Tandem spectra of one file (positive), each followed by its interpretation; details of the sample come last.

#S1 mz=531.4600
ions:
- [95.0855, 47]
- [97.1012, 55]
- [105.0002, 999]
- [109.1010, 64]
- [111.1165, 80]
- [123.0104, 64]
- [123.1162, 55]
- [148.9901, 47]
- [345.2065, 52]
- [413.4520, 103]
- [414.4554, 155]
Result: Fragments with one fitting formula: 123.1162 C9H15+, 111.1165 C8H15+, 109.1010 C8H13+, 97.1012 C7H13+. RT 52.9 min.

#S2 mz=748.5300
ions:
- [184.0727, 999, "C5H15NO4P+"]
- [185.0764, 246]
- [186.0770, 100]
Result: Best ion formula, uncertain: C43H75NO7P+. RT 53.6 min.

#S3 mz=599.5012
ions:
- [91.0540, 390, "C7H7+"]
- [93.0697, 247, "C7H9+"]
- [95.0853, 716, "C7H11+"]
- [97.0646, 98, "C6H9O+"]
- [97.1010, 134, "C7H13+"]
- [105.0696, 310, "C8H9+"]
- [107.0854, 160, "C8H11+"]
- [109.1009, 438, "C8H13+"]
- [117.0696, 152, "C9H9+"]
- [119.0852, 483, "C9H11+"]
- [121.1007, 200, "C9H13+"]
- [123.0800, 75, "C8H11O+"]
- [123.1165, 306, "C9H15+"]
- [131.0851, 162, "C10H11+"]
- [133.1008, 301, "C10H13+"]
- [135.1165, 92, "C10H15+"]
- [137.1319, 84, "C10H17+"]
- [143.0849, 67, "C11H11+"]
- [145.1010, 96, "C11H13+"]
- [147.1161, 114, "C11H15+"]
- [157.1012, 70, "C12H13+"]
- [159.1165, 57, "C12H15+"]
- [161.1322, 70, "C12H17+"]
- [171.1163, 87, "C13H15+"]
- [203.1788, 241, "C15H23+"]
- [239.2357, 89, "C16H31O+"]
- [313.2727, 999, "C19H37O3+"]
- [367.2835, 123, "C22H39O4+"]
- [401.2234, 100]
- [403.2023, 147]
- [441.2546, 219]
- [457.2852, 188]
- [469.2852, 578]
- [525.3474, 661]
- [543.3547, 82]
- [581.4089, 225]
Result: Best ion formula, uncertain: C39H67O4+. RT 53.6 min.

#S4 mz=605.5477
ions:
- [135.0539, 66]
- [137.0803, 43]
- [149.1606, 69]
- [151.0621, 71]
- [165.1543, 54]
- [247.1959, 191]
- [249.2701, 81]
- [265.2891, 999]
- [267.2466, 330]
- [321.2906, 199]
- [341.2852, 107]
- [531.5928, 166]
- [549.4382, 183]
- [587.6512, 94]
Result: Best ion formula, uncertain: C39H73O4+. RT 53.7 min.

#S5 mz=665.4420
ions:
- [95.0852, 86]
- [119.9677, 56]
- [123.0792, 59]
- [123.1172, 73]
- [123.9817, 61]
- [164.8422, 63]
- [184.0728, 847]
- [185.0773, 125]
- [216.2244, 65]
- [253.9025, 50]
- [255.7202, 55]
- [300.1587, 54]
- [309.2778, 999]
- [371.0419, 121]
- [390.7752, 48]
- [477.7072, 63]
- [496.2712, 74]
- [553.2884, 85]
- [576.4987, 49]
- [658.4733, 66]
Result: Fragments with one fitting formula: 123.1172 C9H15+, 95.0852 C7H11+. RT 53.8 min.

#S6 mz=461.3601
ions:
- [95.0854, 124, "C7H11+"]
- [97.1010, 116, "C7H13+"]
- [109.1008, 177, "C8H13+"]
- [111.1163, 98, "C8H15+"]
- [118.1221, 75]
- [121.1007, 55, "C9H13+"]
- [123.1164, 135, "C9H15+"]
- [137.1324, 72, "C10H17+"]
- [149.0229, 999, "C8H5O3+"]
- [149.0592, 242, "C9H9O2+"]
- [149.1326, 54, "C11H17+"]
- [151.1478, 73, "C11H19+"]
- [343.3755, 80]
Result: Likely formula C29H48O4 ([M+H]+, ion C29H49O4+). Likely class: Benzene and substituted derivatives. RT 54.0 min.
Chance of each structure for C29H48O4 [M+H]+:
1-O-decyl 2-O-undecyl benzene-1,2-dicarboxylate, CCCCCCCCCCCOC(=O)c1ccccc1C(=O)OCCCCCCCCCC 0.19
2-henicosoxycarbonylbenzoic acid, CCCCCCCCCCCCCCCCCCCCCOC(=O)c1ccccc1C(=O)O 0.07
1-O-decyl 2-O-(9-methyldecyl) benzene-1,2-dicarboxylate, CCCCCCCCCCOC(=O)c1ccccc1C(=O)OCCCCCCCCC(C)C 0.03
other 0.71

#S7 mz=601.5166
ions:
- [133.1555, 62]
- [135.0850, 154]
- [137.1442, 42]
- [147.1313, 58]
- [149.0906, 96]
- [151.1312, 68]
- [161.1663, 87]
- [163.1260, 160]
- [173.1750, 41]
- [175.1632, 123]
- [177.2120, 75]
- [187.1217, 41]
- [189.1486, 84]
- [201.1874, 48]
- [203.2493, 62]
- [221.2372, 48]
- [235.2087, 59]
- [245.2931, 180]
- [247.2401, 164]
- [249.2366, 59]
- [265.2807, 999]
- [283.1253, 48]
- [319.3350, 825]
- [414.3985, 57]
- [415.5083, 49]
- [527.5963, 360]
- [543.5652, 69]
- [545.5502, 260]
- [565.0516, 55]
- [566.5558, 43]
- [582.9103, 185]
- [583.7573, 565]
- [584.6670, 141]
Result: Best ion formula, uncertain: C39H69O4+. A better scan would help confirm this. RT 54.4 min.

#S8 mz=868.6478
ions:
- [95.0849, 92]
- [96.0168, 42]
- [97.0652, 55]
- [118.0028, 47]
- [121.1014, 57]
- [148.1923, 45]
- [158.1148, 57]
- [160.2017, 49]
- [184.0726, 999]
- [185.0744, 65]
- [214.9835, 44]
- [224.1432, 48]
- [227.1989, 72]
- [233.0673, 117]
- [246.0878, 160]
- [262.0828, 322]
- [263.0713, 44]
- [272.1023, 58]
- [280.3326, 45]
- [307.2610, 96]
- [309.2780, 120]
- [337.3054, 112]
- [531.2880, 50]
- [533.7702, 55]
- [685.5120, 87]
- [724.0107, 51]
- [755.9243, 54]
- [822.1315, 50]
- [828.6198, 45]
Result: Fragments with one fitting formula: 121.1014 C9H13+, 97.0652 C6H9O+, 95.0849 C7H11+. RT 54.7 min.

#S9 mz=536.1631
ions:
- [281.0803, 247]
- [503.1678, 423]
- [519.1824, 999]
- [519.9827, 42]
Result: Reads as siloxane background ion. A better scan would help confirm this. RT 54.8 min.

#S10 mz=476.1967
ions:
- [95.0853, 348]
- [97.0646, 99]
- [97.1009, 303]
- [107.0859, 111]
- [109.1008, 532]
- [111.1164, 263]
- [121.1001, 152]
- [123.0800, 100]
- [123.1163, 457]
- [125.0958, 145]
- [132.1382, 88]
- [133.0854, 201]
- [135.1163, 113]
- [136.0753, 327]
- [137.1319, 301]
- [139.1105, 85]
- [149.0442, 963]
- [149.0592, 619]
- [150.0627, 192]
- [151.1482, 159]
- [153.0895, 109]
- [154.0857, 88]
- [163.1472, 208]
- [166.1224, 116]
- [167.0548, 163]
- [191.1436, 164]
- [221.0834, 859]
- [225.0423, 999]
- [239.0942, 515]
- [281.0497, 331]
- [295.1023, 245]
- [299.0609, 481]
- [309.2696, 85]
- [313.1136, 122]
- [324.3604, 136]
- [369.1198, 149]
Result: Fragments with one fitting formula: 163.1472 C12H19+, 151.1482 C11H19+, 137.1319 C10H17+, 135.1163 C10H15+, 132.1382 C7H18NO+, 123.1163 C9H15+, 121.1001 C9H13+, 111.1164 C8H15+, 109.1008 C8H13+, 107.0859 C8H11+, 97.1009 C7H13+, 95.0853 C7H11+. RT 55.0 min.

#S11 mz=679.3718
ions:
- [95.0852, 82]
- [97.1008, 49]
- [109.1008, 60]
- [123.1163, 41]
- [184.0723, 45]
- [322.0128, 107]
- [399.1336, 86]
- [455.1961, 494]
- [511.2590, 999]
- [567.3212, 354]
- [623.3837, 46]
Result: Fragments with one fitting formula: 109.1008 C8H13+, 95.0852 C7H11+. RT 55.3 min.

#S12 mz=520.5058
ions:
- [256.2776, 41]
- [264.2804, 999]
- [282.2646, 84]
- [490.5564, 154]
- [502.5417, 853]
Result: The ion is C34H66NO2+. A better scan would help confirm this. Much of the strong signal is not assigned to this ion. RT 55.6 min.

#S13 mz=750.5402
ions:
- [361.3383, 182]
- [364.2894, 999]
- [364.9982, 51]
- [387.3354, 516]
- [390.3163, 727, "C28H40N+"]
- [609.6097, 61]
- [732.6107, 288]
Result: The ion is C43H77NO7P+. Likely class: Glycerophospholipids. A better scan would help confirm this. RT 55.6 min.

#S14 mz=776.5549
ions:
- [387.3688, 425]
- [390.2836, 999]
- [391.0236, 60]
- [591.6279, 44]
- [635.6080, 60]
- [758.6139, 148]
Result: The ion is C45H79NO7P+. A better scan would help confirm this. RT 56.0 min.

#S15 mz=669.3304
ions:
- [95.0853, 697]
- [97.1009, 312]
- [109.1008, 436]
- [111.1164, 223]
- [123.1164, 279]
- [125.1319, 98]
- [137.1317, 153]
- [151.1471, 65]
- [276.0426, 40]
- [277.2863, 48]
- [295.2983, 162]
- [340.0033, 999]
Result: Fragments with one fitting formula: 151.1471 C11H19+, 137.1317 C10H17+, 125.1319 C9H17+, 123.1164 C9H15+, 111.1164 C8H15+, 109.1008 C8H13+, 97.1009 C7H13+, 95.0853 C7H11+. RT 56.1 min.

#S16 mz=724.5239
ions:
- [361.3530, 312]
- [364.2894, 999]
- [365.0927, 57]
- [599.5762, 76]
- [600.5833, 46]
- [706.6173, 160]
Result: Likely the lipid PE 36:3 (C41H76NO8P, [M+H-H2O]+). A better scan would help confirm this. RT 56.2 min.

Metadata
Source: Homo sapiens
Instrument: LTQ Orbitrap Velos
Preparation in this study: MPLEx chloroform/methanol extraction of cells, lipid (organic) phase dried; LC-MS/MS lipidomics in positive mode on a C18 HSS T3 column, LTQ Orbitrap Velos.
Time: 0 h
Treatment: mock infection (control)
Method: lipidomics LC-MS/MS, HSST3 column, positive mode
Material: primary lung fibroblasts
Title: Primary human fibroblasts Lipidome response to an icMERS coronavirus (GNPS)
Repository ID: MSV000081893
